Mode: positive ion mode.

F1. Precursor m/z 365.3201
81.0698  2 [C6H9+], 102.9274  2, 113.8892  2, 157.1010  13 [C12H13+], 159.1174  8 [C12H15+], 197.1324  3 [C15H17+], 260.2166  2, 334.3864  2, 365.3199  100 [precursor]
ID: Best ion formula, uncertain: C27H41+. This spectrum alone may not be enough to confirm it.

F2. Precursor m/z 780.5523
55.7239  2, 72.1332  2, 84.6355  3, 124.9482  3, 184.0735  100 [C5H15NO4P+], 388.4730  4
ID: C44H79NO8P+; most likely C44H78NO8P as [M+H]+. No structure assigned. Class: Glycerophospholipids.

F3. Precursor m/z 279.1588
57.0701  6 [C4H9+], 149.0234  100 [C8H5O3+], 180.9040  3, 209.0809  1
ID: [M+H]+ of C16H22O4; a weak lead is Diisobutyl phthalate, CC(C)COC(=O)c1ccccc1C(=O)OCC(C)C or something close to it. Class: Benzene and substituted derivatives.
Structure candidates for C16H22O4 [M+H]+, most likely first: Dibutyl phthalate, CCCCOC(=O)c1ccccc1C(=O)OCCCC (0.30) | Diisobutyl phthalate, CC(C)COC(=O)c1ccccc1C(=O)OCC(C)C (0.13) | Octyl hydrogen phthalate, CCCCCCCCOC(=O)c1ccccc1C(=O)O (0.05) | something else (0.52)

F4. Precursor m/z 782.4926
58.0745  3, 68.9189  4, 120.9659  7, 184.0730  44, 185.0771  7, 186.0785  5, 207.9983  100 [C3H8NNaO6P+], 226.1786  4 [C11H25NNaO2+], 456.0481  4, 575.5033  8, 597.4846  5, 647.1115  6, 753.8454  5, 763.9924  4
ID: Likely the lipid PS 34:2 (C40H74NO10P, [M+Na]+). This ion alone may not settle the call.

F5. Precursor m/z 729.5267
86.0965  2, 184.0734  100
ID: Likely the lipid PC 32:3 (C40H74NO8P, [M+H]+). What was isolated is the M+1 isotope of that ion.

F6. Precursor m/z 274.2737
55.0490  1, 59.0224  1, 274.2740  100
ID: Best ion formula, uncertain: C16H36NO2+. A better scan would help confirm this.

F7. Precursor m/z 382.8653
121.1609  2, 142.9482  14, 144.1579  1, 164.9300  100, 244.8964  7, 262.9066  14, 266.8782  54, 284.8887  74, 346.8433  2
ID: Reads as inorganic or metal-containing ion.

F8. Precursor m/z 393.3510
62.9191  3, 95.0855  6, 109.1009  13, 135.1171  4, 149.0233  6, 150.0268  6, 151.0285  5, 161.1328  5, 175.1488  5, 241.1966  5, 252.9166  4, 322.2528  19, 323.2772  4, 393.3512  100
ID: Best ion formula, uncertain: C29H45+. This ion alone may not settle the call.

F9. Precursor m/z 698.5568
72.0828  2, 124.9462  3, 250.2527  3, 262.2527  100 [C18H32N+], 262.2780  5, 280.2628  14 [C18H34NO+], 318.6851  3, 470.8196  3, 488.4846  3, 500.4817  10 [C34H62NO+], 518.4942  21 [C34H64NO2+], 637.8852  3, 680.5463  6 [C40H74NO7+ (H2O lost)]
ID: A weak lead: HexCer 34:2;O2, C40H75NO8, [M+H]+.

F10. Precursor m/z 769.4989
92.9099  5, 161.1284  6, 184.0733  12 [C9H12O4+•], 195.0034  100 [C3H9NaO6P+], 369.1406  6, 575.5002  9 [C35H68NaO4+], 596.1172  6, 597.4819  9
ID: Best ion formula, uncertain: C40H75NaO10P+.

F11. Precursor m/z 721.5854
64.0769  1, 113.1333  1, 123.0565  1, 184.0734  100 [C5H15NO4P+], 212.0984  2, 471.4157  2, 505.9531  1
ID: Best ion formula, uncertain: C39H82N2O7P+.

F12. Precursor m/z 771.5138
54.0847  7, 62.0400  7, 120.9663  65, 269.7796  8, 313.2726  44 [C19H37O3+], 322.3405  9, 339.2890  57 [C21H39O3+], 395.1714  9, 433.2341  95, 459.2484  100 [C21H41NaO7P+], 637.2130  10, 683.4930  10
ID: Best ion formula, uncertain: C40H77NaO10P+.

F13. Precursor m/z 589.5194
58.0230  7, 67.0542  8 [C5H7+], 81.0699  11 [C6H9+], 83.0855  11 [C6H11+], 95.0856  18 [C7H11+], 97.1010  10 [C7H13+], 109.1011  15 [C8H13+], 121.1014  10 [C9H13+], 135.1168  11 [C10H15+], 138.0784  8, 174.0193  8, 313.0311  8, 589.5192  100 [precursor]
ID: C38H69O4+; most likely C38H70O5 as [M+H-H2O]+. No structure assigned.

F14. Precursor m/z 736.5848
54.0128  1, 104.1066  2, 120.0517  2, 184.0734  100 [C5H15NO4P+], 482.3580  3, 532.2072  2, 736.5848  2 [precursor]
ID: Best ion formula, uncertain: C40H83NO8P+. Class: Glycerophospholipids.

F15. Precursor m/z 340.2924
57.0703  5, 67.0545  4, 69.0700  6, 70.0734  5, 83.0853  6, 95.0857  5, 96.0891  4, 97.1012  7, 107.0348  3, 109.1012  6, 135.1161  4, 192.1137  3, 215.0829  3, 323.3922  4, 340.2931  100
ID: Likely the lipid MG 18:1 (C21H40O4, [M+H-H2O]+). What was isolated is the M+1 isotope of that ion.

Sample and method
Source: Homo sapiens
Acquired on: Thermo Q Exactive Orbitrap
Sample metadata: genotype: THEM6 knockout 1 (CRISPR); strain: 22Rv1; material: prostate cancer cells; extract: butanol-methanol 1:1; chromatography: Reversed phase; Acquity CSH C18 (100 x 2.1mm, 1.7um); condition: 22rv1_T6_KO1
Project: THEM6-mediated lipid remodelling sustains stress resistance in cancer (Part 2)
